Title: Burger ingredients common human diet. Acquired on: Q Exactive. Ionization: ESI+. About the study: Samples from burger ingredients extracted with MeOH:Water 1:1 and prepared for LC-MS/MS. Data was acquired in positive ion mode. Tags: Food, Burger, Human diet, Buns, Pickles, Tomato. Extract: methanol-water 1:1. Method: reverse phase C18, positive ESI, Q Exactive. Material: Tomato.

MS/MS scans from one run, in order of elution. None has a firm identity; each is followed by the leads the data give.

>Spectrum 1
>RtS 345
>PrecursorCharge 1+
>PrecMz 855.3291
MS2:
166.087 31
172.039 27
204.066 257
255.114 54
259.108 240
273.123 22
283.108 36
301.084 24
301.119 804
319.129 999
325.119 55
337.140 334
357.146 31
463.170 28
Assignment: Tentative composition C41H51N4O16+.
Peaks:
  204.066 C11H10NO3+
  255.114 C15H15N2O2+
  259.108 C14H15N2O3+
  301.119 C16H17N2O4+
  319.129 C16H19N2O5+
  325.119 C18H17N2O4+
  337.140 C16H21N2O6+

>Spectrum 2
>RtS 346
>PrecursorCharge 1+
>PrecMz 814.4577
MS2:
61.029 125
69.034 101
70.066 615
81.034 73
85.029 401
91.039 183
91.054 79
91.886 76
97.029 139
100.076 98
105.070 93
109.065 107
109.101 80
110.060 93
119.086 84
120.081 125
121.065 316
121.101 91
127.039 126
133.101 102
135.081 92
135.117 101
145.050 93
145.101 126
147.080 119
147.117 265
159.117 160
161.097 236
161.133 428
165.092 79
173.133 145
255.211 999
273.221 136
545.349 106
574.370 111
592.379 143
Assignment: Likely formula C41H67NO15 ([M+H]+, ion C41H68NO15+). Class: Steroids and steroid derivatives.
Peaks:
  61.029 C2H5O2+
  69.034 C4H5O+
  70.066 C4H8N+
  81.034 C5H5O+
  85.029 C4H5O2+
  91.039 C3H7O3+
  91.054 C7H7+
  97.029 C5H5O2+
  100.076 C5H10NO+
  105.070 C8H9+
  109.065 C7H9O+
  109.101 C8H13+
  110.060 C6H8NO+
  119.086 C9H11+
  120.081 C8H10N+
  121.065 C8H9O+
  121.101 C9H13+
  127.039 C6H7O3+
  133.101 C10H13+
  135.081 C9H11O+
  135.117 C10H15+
  145.050 C6H9O4+
  145.101 C11H13+
  147.080 C10H11O+
  147.117 C11H15+
  159.117 C12H15+
  161.097 C11H13O+
  161.133 C12H17+
  165.092 C10H13O2+
  173.133 C13H17+
  255.211 C19H27+
  273.221 C19H29O+
  545.349 C32H49O7+
  574.370 C30H54O10+•

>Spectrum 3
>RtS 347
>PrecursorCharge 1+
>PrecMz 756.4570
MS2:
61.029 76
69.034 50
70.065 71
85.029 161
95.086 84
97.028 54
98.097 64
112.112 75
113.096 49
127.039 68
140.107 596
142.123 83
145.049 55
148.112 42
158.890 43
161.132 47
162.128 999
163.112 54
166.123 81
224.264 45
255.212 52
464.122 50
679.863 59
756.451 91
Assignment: By mass alone: 166.123 C10H16NO+, 163.112 C11H15O+, 162.128 C11H16N+, 142.123 C8H16NO+, 140.107 C8H14NO+, 127.039 C6H7O3+, 112.112 C7H14N+, 98.097 C6H12N+, 97.028 C5H5O2+, 95.086 C7H11+, 85.029 C4H5O2+, 70.065 C4H8N+, 61.029 C2H5O2+.

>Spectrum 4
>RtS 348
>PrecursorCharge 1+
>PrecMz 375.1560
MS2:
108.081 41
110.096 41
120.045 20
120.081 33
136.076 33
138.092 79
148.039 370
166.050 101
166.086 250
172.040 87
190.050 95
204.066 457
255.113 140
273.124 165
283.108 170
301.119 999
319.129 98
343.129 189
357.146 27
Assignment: Likely formula C19H22N2O6 ([M+H]+, ion C19H23N2O6+).
Peaks:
  108.081 C7H10N+
  110.096 C7H12N+
  138.092 C8H12NO+
  148.039 C8H6NO2+
  166.050 C8H8NO3+
  166.086 C9H12NO2+
  172.040 C10H6NO2+
  190.050 C10H8NO3+ (loss of C9H15NO3)
  204.066 C11H10NO3+ (loss of C8H13NO3)
  255.113 C15H15N2O2+ (loss of C4H8O4)
  273.124 C15H17N2O3+ (loss of C4H6O3)
  283.108 C16H15N2O3+ (loss of C3H8O3)
  301.119 C16H17N2O4+ (loss of C3H6O2)
  319.129 C16H19N2O5+ (loss of C3H4O)
  343.129 C18H19N2O5+ (loss of CH4O)

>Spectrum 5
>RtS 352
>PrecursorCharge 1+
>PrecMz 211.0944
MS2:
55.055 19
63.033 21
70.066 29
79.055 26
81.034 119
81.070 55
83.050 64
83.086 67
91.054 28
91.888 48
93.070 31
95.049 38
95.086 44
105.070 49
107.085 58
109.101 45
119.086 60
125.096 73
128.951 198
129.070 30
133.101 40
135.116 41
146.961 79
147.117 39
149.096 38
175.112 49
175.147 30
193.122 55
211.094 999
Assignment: By mass alone: 133.101 C10H13+, 125.096 C8H13O+, 109.101 C8H13+, 107.085 C8H11+, 95.086 C7H11+, 83.086 C6H11+, 83.050 C5H7O+, 81.070 C6H9+, 70.066 C4H8N+, 55.055 C4H7+.

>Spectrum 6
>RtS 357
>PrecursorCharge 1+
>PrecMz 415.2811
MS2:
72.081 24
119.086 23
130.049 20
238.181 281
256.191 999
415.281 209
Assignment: Ranked ion formulas (unconfirmed): C21H39N2O6+ (score 0.75, explains 95%). Top candidate: [M+H]+ of C21H38N2O6. Assuming C21H39N2O6+: assigned ions: 256.191 C14H26NO3+, 238.181 C14H24NO2+.

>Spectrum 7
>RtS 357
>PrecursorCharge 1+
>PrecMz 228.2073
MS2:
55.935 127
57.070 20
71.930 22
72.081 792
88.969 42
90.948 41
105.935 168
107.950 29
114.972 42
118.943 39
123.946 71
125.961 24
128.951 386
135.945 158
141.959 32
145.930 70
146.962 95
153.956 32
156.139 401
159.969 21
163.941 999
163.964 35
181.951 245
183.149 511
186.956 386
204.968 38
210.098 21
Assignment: Tentative composition C12H26N3O+. This scan alone may not settle the call. Some main peaks are unassigned, so the spectrum may be mixed.

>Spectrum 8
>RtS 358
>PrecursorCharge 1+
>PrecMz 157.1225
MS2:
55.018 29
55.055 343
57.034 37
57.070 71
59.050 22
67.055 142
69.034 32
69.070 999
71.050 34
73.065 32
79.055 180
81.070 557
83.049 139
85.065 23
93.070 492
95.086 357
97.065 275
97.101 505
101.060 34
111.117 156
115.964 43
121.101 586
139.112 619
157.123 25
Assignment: Tentatively Delta-nonalactone, CCCCC1CCCC(=O)O1 or a related isomer (C9H16O2, [M+H]+). Class: Lactones.
Ranked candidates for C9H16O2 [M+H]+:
  Delta-nonalactone, CCCCC1CCCC(=O)O1, p=22%
  -Nonanolactone, CCCCCC1CCC(=O)O1, p=14%
  3-Methyl-4-octanolide, CCCCC1OC(=O)CC1C, p=5%
  4-Hydroxynonenal, CCCCCC(O)C=CC=O, p=3%
  not listed, p=56%
Peaks:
  55.055 C4H7+ (loss of C5H10O2)
  57.070 C4H9+ (loss of C5H8O2)
  67.055 C5H7+ (loss of C4H10O2)
  69.070 C5H9+ (loss of C4H8O2)
  79.055 C6H7+ (loss of C3H10O2)
  81.070 C6H9+ (loss of C3H8O2)
  83.049 C5H7O+ (loss of C4H10O)
  93.070 C7H9+ (loss of C2H8O2)
  95.086 C7H11+ (loss of C2H6O2)
  97.065 C6H9O+ (loss of C3H8O)
  97.101 C7H13+ (loss of C2H4O2)
  111.117 C8H15+ (loss of CH2O2)
  121.101 C9H13+ (loss of 2 H2O)
  139.112 C9H15O+ (loss of H2O)
  157.123 C9H17O2+ precursor

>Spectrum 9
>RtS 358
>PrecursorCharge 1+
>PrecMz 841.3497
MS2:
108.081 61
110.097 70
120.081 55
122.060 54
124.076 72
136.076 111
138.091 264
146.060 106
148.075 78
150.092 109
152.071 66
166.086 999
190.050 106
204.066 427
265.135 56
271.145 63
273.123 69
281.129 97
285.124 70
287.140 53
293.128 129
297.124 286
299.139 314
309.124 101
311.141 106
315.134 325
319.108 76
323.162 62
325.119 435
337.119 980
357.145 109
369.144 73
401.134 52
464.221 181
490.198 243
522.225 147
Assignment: Tentatively COC(=O)C1C(=O)c2c([nH]c(Cc3[nH]c(C=O)c(C)c3CCOC3OC(CO)C(O)C(O)C3O)c2C)C1c1[nH]c(CC2NC(=O)C(C(O)CO)=C2C)c(C)c1CCC(=O)O or a related isomer (C41H52N4O15, [M+H]+). This scan alone may not settle the call.
Ranked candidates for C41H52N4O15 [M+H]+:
  COC(=O)C1C(=O)c2c([nH]c(Cc3[nH]c(C=O)c(C)c3CCOC3OC(CO)C(O)C(O)C3O)c2C)C1c1[nH]c(CC2NC(=O)C(C(O)CO)=C2C)c(C)c1CCC(=O)O, p=50%
  not listed, p=50%
Peaks:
  108.081 C7H10N+
  110.097 C7H12N+
  120.081 C8H10N+
  122.060 C7H8NO+
  124.076 C7H10NO+
  136.076 C8H10NO+
  138.091 C8H12NO+
  146.060 C9H8NO+
  148.075 C9H10NO+
  150.092 C9H12NO+
  152.071 C8H10NO2+
  166.086 C9H12NO2+
  190.050 C10H8NO3+
  204.066 C11H10NO3+
  265.135 C17H17N2O+
  271.145 C16H19N2O2+
  273.123 C15H17N2O3+
  281.129 C17H17N2O2+
  285.124 C16H17N2O3+
  287.140 C16H19N2O3+
  293.128 C18H17N2O2+
  297.124 C17H17N2O3+
  299.139 C17H19N2O3+
  309.124 C18H17N2O3+
  311.141 C18H19N2O3+
  315.134 C17H19N2O4+
  319.108 C19H15N2O3+
  325.119 C18H17N2O4+
  337.119 C19H17N2O4+
  357.145 C19H21N2O5+
  369.144 C20H21N2O5+
  490.198 C27H28N3O6+
  522.225 C28H32N3O7+

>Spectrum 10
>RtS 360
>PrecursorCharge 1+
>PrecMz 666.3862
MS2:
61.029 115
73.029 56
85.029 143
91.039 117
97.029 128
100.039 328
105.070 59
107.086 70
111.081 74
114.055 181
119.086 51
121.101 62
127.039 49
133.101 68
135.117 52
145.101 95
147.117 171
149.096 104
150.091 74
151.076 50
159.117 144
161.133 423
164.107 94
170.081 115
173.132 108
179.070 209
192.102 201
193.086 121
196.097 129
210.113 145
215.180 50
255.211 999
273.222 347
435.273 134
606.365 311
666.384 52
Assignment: Tentative composition C35H56NO11+.
Peaks:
  61.029 C2H5O2+
  73.029 C3H5O2+
  85.029 C4H5O2+
  91.039 C3H7O3+
  97.029 C5H5O2+
  100.039 C4H6NO2+
  105.070 C8H9+
  107.086 C8H11+
  111.081 C7H11O+
  114.055 C5H8NO2+
  119.086 C9H11+
  121.101 C9H13+
  127.039 C6H7O3+
  133.101 C10H13+
  135.117 C10H15+
  145.101 C11H13+
  147.117 C11H15+
  149.096 C10H13O+
  150.091 C9H12NO+
  151.076 C9H11O2+
  159.117 C12H15+
  161.133 C12H17+
  164.107 C10H14NO+
  170.081 C8H12NO3+
  173.132 C13H17+
  179.070 C10H11O3+
  192.102 C11H14NO2+
  193.086 C11H13O3+
  196.097 C10H14NO3+
  210.113 C11H16NO3+
  215.180 C16H23+
  255.211 C19H27+
  273.222 C19H29O+
  606.365 C33H52NO9+ (loss of C2H4O2)
  666.384 C35H56NO11+ precursor

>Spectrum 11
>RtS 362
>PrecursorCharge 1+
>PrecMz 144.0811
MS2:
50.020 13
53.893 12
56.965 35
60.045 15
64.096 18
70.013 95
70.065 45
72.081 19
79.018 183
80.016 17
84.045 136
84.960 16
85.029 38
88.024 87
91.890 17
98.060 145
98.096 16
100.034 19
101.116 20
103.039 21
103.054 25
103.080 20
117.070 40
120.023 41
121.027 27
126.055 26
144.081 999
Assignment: Tentative composition C10H10N+. The call may need more than this one scan.

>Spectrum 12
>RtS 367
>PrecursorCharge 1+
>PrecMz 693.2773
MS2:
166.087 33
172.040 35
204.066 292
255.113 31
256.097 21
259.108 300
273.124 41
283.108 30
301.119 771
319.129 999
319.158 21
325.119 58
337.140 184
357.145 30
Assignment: Tentative composition C35H41N4O11+. Class: Tetrapyrroles and derivatives.
Peaks:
  204.066 C11H10NO3+
  259.108 C14H15N2O3+
  273.124 C15H17N2O3+
  301.119 C16H17N2O4+
  319.129 C16H19N2O5+
  325.119 C18H17N2O4+
  337.140 C16H21N2O6+

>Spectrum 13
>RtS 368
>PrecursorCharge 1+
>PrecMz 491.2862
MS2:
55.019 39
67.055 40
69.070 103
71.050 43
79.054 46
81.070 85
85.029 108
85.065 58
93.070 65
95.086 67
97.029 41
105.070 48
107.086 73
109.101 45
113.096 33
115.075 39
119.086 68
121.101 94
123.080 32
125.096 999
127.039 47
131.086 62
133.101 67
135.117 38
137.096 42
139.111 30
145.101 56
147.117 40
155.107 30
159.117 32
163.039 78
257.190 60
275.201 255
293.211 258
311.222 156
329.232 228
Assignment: Tentative composition C24H43O10+.
Peaks:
  69.070 C5H9+
  71.050 C4H7O+
  79.054 C6H7+
  81.070 C6H9+
  85.029 C4H5O2+
  85.065 C5H9O+
  93.070 C7H9+
  95.086 C7H11+
  97.029 C5H5O2+
  105.070 C8H9+
  107.086 C8H11+
  109.101 C8H13+
  119.086 C9H11+
  121.101 C9H13+
  125.096 C8H13O+
  127.039 C6H7O3+
  131.086 C10H11+
  133.101 C10H13+
  137.096 C9H13O+
  145.101 C11H13+
  163.039 C9H7O3+
  257.190 C18H25O+
  293.211 C18H29O3+ (loss of C6H14O7)
  311.222 C18H31O4+ (loss of C6H12O6)
  329.232 C18H33O5+ (loss of C6H10O5)

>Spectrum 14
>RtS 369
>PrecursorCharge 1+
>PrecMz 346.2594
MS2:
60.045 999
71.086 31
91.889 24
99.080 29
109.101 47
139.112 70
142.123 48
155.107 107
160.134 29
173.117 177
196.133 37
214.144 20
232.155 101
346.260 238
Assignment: Ranked ion formulas (unconfirmed): C18H36NO5+ (score 0.78, explains 86%). Assuming C18H36NO5+: peaks explained: 232.155 C11H22NO4+, 173.117 C9H17O3+, 155.107 C9H15O2+, 142.123 C8H16NO+, 139.112 C9H15O+, 109.101 C8H13+, 60.045 C2H6NO+.

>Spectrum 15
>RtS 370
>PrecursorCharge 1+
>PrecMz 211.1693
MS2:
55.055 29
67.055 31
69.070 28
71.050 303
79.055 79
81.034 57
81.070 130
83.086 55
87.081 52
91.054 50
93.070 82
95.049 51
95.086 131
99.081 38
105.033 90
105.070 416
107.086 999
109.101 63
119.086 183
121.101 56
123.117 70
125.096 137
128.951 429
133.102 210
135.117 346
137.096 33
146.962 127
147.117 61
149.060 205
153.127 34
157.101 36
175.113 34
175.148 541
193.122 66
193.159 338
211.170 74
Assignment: Likely formula C13H22O2 ([M+H]+, ion C13H23O2+).
Ranked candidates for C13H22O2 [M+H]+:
  CC(=O)CCC=C(C)CCC(=O)C(C)C (in silico), p=9%
  C=C1CCC(O)C(C)(C)C1CCC(C)=O, p=7%
  4-(4-hydroxy-2,6,6-trimethylcyclohexen-1-yl)butan-2-one, CC(=O)CCC1=C(C)CC(O)CC1(C)C, p=4%
  not listed, p=80%
Peaks:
  71.050 C4H7O+ (loss of C9H16O)
  79.055 C6H7+ (loss of C7H16O2)
  81.034 C5H5O+ (loss of C8H18O)
  81.070 C6H9+ (loss of C7H14O2)
  83.086 C6H11+ (loss of C7H12O2)
  87.081 C5H11O+ (loss of C8H12O)
  91.054 C7H7+ (loss of C6H16O2)
  93.070 C7H9+ (loss of C6H14O2)
  95.049 C6H7O+ (loss of C7H16O)
  95.086 C7H11+ (loss of C6H12O2)
  105.070 C8H9+ (loss of C5H14O2)
  107.086 C8H11+ (loss of C5H12O2)
  109.101 C8H13+ (loss of C5H10O2)
  121.101 C9H13+ (loss of C4H10O2)
  123.117 C9H15+ (loss of C4H8O2)
  125.096 C8H13O+ (loss of C5H10O)
  133.102 C10H13+ (loss of C3H10O2)
  135.117 C10H15+ (loss of C3H8O2)
  147.117 C11H15+ (loss of C2H8O2)
  175.148 C13H19+ (loss of 2 H2O)
  193.159 C13H21O+ (loss of H2O)
  211.170 C13H23O2+ precursor
